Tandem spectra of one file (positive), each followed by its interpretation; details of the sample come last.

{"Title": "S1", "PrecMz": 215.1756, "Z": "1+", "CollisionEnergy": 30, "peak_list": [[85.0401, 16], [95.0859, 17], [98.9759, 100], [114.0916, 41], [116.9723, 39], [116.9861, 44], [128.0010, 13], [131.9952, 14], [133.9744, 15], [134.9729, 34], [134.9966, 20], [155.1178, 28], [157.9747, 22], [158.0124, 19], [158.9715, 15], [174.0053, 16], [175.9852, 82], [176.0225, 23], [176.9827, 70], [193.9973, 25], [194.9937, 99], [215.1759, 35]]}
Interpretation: Tentative composition C11H23N2O2+. The call may need more than this one scan. Much of the strong signal is not assigned to this ion. RT 2.0 min.

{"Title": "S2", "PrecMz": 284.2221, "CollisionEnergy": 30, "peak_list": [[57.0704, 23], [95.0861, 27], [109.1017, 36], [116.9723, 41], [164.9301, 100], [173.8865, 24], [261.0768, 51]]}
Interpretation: By mass alone: 109.1017 C8H13+, 95.0861 C7H11+, 57.0704 C4H9+. Formula: undetermined. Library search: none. The spectrum may be mixed. RT 2.1 min.

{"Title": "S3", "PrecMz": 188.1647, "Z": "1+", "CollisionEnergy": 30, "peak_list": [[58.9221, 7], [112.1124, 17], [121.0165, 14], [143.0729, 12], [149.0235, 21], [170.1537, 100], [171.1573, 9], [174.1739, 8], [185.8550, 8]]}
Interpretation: Tentative composition C10H22NO2+. This scan alone may not settle the call. RT 2.2 min.

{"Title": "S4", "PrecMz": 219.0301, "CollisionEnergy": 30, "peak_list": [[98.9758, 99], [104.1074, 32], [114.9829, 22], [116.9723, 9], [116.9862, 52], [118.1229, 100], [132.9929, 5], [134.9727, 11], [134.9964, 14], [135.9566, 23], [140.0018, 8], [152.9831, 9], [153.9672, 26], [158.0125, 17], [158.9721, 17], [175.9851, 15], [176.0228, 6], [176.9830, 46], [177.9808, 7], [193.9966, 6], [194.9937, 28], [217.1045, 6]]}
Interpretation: Neutral losses: C3H6 to 176.9830. Formula: undetermined. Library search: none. The spectrum may be mixed. RT 2.0 min.

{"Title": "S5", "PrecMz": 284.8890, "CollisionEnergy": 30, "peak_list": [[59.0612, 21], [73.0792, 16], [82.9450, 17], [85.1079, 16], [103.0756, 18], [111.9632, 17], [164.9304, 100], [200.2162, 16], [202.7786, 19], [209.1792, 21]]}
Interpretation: By mass alone: 59.0612 C2H7N2+. Formula: undetermined. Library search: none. The spectrum may be mixed. RT 1.9 min.

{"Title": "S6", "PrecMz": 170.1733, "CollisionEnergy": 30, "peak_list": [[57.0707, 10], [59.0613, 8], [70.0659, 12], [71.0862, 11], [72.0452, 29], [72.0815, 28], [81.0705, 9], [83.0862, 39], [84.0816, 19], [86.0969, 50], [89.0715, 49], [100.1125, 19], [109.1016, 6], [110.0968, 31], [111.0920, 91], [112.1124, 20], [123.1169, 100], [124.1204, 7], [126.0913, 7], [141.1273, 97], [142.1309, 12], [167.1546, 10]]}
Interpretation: Formula: undetermined. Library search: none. The spectrum may be mixed. RT 2.0 min.

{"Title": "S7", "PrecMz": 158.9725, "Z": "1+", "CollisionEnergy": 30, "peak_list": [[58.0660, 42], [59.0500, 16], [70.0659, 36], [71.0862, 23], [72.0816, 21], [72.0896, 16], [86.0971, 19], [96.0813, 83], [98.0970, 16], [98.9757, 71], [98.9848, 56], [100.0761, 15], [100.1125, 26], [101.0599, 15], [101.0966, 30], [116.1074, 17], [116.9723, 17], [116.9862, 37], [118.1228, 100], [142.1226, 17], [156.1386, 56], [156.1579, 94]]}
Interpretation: Formula: undetermined. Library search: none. The spectrum may be mixed. RT 2.3 min.

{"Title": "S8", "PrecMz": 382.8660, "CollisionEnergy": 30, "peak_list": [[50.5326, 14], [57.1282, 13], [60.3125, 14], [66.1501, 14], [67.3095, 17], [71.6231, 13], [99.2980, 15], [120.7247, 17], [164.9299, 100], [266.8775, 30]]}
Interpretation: Likely inorganic or metal-containing ion. This scan alone may not settle the call. Estimated probability 0.78. RT 2.0 min.

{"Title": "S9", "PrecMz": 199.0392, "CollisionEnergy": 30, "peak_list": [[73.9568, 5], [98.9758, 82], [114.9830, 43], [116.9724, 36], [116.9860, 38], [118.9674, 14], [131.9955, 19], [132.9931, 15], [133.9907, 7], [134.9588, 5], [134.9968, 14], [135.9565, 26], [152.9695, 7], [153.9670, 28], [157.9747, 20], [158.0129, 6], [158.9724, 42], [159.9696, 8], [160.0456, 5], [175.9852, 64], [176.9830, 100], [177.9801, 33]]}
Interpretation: Likely inorganic or metal-containing ion. Estimated probability 0.80. The spectrum may be mixed. RT 2.0 min.

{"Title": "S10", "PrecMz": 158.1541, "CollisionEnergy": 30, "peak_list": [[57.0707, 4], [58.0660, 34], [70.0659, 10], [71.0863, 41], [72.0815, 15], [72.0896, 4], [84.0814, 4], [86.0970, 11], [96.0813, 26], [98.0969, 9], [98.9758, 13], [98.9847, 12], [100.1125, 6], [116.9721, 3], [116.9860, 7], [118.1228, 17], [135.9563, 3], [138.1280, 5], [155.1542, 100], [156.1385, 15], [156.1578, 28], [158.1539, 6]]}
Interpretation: C9H20NO+; most likely C9H19NO as [M+H]+. No structure assigned. The spectrum may be mixed. RT 2.1 min.

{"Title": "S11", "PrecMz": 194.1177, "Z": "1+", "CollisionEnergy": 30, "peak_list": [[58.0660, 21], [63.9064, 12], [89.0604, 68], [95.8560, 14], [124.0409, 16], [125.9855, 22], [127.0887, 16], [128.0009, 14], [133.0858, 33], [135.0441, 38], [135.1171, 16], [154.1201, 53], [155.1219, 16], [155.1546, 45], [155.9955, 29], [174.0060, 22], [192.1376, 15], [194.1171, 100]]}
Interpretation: Neutral losses: C3H9N to 135.0441. By mass alone: 135.1171 C10H15+, 89.0604 C4H9O2+, 58.0660 C3H8N+. Formula: undetermined. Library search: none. RT 2.1 min.

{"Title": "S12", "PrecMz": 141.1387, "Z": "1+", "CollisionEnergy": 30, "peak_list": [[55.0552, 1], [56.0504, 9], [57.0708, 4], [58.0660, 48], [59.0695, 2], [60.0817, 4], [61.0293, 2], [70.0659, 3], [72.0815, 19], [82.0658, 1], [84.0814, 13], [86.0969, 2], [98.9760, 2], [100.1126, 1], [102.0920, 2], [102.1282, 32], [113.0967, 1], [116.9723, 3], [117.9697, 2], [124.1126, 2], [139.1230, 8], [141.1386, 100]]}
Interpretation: C8H17N2+; most likely C8H16N2 as [M+H]+. No structure assigned. Estimated probability 0.72. RT 2.0 min.
Fragment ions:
  m/z 56.0504 C3H6N+ (loss of C5H11N)
  m/z 57.0708 C4H9+ (loss of C4H8N2)
  m/z 58.0660 C3H8N+ (loss of C5H9N)
  m/z 60.0817 C3H10N+ (loss of C5H7N)
  m/z 70.0659 C4H8N+ (loss of C4H9N)
  m/z 72.0815 C4H10N+ (loss of C4H7N)
  m/z 84.0814 C5H10N+ (loss of C3H7N)
  m/z 86.0969 C5H12N+ (loss of C3H5N)
  m/z 102.1282 C6H16N+ (loss of C2HN)
  m/z 141.1386 C8H17N2+ (precursor)

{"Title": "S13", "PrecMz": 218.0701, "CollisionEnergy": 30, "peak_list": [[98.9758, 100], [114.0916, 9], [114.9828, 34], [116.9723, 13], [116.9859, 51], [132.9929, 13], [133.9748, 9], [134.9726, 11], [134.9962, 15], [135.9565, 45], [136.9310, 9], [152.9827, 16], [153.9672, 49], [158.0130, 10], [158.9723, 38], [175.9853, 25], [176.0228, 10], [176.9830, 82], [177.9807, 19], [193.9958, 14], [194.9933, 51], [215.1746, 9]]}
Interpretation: By mass alone: 114.0916 C6H12NO+. Formula: undetermined. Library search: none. The spectrum may be mixed. RT 2.0 min.

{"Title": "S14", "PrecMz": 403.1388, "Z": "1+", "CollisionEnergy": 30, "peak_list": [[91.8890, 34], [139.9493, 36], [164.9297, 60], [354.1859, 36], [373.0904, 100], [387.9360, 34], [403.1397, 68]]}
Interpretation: Tentative composition C21H23O8+. This scan alone may not settle the call. Much of the strong signal is not assigned to this ion. RT 2.1 min.

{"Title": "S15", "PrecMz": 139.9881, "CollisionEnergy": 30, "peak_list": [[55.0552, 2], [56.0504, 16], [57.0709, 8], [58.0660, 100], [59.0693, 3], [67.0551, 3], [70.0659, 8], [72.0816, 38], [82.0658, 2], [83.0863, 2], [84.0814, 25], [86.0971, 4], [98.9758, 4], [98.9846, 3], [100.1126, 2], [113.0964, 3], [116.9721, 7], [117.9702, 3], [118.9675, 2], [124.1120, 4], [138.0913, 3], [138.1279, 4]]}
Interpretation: Formula: undetermined. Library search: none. RT 1.9 min.

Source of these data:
Source: Homo sapiens
MS platform: Thermo Q Exactive Orbitrap
Study design: Untargeted lipidomics of three human cell types (THP1, K562 and mobilized peripheral blood CD34+ cells) at baseline, focusing on phospholipids relevant to endosomal antiviral immunity. The design compares cell types, each with three replicates, in both ionisation polarities.
Sample metadata: material: cultured cells; strain: mobilized peripheral blood CD34+ cells; chromatography: Reversed phase; ACQUITY UPLC HSS T3 (150 x 2.1mm,1.8um); group: mPB-CD34+
Project: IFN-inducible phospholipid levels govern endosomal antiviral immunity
